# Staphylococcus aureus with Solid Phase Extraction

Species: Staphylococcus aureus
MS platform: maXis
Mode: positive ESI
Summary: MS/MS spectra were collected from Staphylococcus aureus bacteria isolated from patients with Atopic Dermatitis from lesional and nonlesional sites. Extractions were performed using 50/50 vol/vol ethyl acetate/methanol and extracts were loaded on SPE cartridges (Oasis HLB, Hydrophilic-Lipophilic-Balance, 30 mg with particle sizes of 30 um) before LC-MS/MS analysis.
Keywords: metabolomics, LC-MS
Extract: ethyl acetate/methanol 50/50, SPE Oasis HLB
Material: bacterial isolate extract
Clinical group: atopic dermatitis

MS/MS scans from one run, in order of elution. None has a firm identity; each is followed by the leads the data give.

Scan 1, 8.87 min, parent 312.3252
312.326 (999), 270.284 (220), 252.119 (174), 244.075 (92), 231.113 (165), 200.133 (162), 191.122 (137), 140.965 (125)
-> Ion formula probably C20H42NO+. A better scan would help confirm this.

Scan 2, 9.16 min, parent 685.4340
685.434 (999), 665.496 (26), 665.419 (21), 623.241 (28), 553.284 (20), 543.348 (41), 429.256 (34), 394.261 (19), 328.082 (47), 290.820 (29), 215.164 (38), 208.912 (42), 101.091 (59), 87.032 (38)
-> Ion formula probably C42H63NaO4P+. Another ion of the same compound would help confirm this.

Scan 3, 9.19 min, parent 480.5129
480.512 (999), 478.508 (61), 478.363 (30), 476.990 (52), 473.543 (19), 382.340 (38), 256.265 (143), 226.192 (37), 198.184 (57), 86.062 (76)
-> Ion formula probably C32H66NO+.

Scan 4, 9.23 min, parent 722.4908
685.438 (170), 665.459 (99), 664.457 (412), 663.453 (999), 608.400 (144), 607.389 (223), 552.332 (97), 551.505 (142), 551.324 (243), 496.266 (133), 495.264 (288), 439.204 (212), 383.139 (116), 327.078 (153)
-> Ion formula probably C44H69NO5P+. Estimated probability 0.58.
Fragment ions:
- 439.204 = C26H32O4P+
- 495.264 = C30H40O4P+
- 551.324 = C34H48O4P+
- 607.389 = C38H56O4P+
- 663.453 = C42H64O4P+ (C2H5NO lost)

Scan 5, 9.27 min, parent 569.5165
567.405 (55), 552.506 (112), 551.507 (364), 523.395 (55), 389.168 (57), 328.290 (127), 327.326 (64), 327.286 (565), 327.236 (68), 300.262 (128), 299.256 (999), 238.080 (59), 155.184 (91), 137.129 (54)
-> Ion formula probably C35H69O5+.
Fragment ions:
- 299.256 = C18H35O3+
- 327.286 = C20H39O3+
- 327.326 = C21H43O2+
- 551.507 = C35H67O4+ (H2O lost)

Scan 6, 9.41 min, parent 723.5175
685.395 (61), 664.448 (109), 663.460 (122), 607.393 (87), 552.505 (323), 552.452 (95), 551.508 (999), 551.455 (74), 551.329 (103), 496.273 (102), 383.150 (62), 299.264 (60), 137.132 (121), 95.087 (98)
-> Composition C38H76O10P+; not identified further.

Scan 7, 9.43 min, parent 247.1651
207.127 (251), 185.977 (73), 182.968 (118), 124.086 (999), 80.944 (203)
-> Ion formula probably C12H19N6+. A better scan would help confirm this. Estimated probability 0.90.
Fragment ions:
- 124.086 = C6H10N3+

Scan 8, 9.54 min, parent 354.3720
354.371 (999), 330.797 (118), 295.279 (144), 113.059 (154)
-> Composition C23H48NO+; not identified further. A better scan would help confirm this.

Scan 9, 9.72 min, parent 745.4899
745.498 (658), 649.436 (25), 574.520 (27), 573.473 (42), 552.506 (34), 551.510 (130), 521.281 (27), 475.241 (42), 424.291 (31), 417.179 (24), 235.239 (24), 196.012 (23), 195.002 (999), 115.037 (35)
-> Likely formula C38H75O10P ([M+Na]+, ion C38H75NaO10P+). Estimated probability 0.74.
Fragment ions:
- 195.002 = C3H9NaO6P+
- 475.241 = C21H41NaO8P+
- 745.498 = C38H75NaO10P+ (precursor)

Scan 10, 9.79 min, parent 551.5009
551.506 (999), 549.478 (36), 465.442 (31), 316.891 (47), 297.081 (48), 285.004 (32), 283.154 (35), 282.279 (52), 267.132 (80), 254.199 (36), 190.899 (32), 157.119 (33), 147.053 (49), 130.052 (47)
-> Ion formula probably C35H67O4+. A better scan would help confirm this.

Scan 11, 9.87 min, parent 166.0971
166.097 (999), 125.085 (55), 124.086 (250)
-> Likely formula C8H11N3O ([M+H]+, ion C8H12N3O+). A better scan would help confirm this. Estimated probability 0.89.
Fragment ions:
- 124.086 = C6H10N3+ (C2H2O lost)
- 166.097 = C8H12N3O+ (precursor)

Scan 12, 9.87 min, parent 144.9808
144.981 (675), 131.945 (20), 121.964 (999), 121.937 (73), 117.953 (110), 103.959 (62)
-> Ion formula probably C2H7ClO3P+. Some main peaks are unassigned, so the spectrum may be mixed.

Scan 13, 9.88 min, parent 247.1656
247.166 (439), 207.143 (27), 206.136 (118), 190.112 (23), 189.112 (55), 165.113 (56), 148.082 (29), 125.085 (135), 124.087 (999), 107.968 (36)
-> Composition C12H19N6+; not identified further. A better scan would help confirm this. Estimated probability 0.93.
Fragment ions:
- 124.087 = C6H10N3+
- 165.113 = C8H13N4+ (C4H6N2 lost)
- 189.112 = C10H13N4+ (C2H6N2 lost)
- 247.166 = C12H19N6+ (precursor)

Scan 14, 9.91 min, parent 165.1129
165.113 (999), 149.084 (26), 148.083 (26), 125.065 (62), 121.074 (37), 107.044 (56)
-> Ion formula probably C8H13N4+. A better scan would help confirm this.

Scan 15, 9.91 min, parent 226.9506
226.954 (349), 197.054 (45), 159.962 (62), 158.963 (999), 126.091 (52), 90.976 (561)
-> Probably not a sample metabolite as such: salt cluster ion, C3H3O6Na4+. A better scan would help confirm this. Estimated probability 0.95.

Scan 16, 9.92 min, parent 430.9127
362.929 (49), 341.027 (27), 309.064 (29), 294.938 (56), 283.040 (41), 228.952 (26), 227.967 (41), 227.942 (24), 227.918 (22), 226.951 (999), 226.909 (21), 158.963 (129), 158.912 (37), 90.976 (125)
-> Likely inorganic or metal-containing ion. Estimated probability 0.80.

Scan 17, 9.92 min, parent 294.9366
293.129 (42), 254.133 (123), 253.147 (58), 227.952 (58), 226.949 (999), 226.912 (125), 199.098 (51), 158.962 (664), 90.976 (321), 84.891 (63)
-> Likely inorganic or metal-containing ion. Estimated probability 0.80.

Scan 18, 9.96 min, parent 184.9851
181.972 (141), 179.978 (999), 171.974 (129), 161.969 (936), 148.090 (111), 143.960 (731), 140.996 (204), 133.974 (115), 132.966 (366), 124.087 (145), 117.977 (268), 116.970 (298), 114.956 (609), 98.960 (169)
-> Likely inorganic or metal-containing ion. Estimated probability 0.80.

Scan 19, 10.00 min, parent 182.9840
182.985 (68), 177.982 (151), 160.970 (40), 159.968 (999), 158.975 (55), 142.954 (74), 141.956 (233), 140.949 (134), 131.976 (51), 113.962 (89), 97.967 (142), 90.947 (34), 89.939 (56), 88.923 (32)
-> Likely inorganic or metal-containing ion. Estimated probability 0.80.

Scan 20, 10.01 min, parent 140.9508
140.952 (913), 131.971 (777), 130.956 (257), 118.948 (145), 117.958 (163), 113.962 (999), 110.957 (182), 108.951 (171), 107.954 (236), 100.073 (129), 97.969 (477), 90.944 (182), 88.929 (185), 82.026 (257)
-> Likely inorganic or metal-containing ion. A better scan would help confirm this. Estimated probability 0.78.
